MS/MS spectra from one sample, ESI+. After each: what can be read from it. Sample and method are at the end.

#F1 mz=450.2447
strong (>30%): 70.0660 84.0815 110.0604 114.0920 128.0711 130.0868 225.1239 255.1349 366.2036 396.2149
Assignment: Precursor loses 3 H2O to 396.2149. Small ions: 130.0868 C6H12NO2+, 128.0711 C6H10NO2+, 114.0920 C6H12NO+, 110.0604 C6H8NO+, 84.0815 C5H10N+, 70.0660 C4H8N+. Often a marker: 84.0815 (lysine or pipecolate immonium), 70.0660 (proline immonium); isomers are possible. Candidate ion formulas, none certain: C19H36N3O9+ (score 0.21, explains 97%). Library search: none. It comes off at 5.3 min.

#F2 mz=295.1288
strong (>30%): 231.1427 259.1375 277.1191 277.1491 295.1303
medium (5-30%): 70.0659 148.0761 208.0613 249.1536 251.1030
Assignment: Ion formula probably C14H19N2O5+. This ion alone may not settle the call. It comes off at 5.3 min.

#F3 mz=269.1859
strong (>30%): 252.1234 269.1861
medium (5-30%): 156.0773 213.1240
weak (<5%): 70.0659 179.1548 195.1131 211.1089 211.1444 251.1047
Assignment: Precursor loses C4H8 to 213.1240. Small ions: 70.0659 C4H8N+. No confident formula. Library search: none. It comes off at 5.3 min.

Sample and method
Source given for the study: cereal vinegar sediment (food)
MS platform: Q Exactive HF-X
Run details: material: cereal vinegar sediment; extract: 80% methanol; method: positive mode, HSS T3, Q Exactive HF-X
Dataset: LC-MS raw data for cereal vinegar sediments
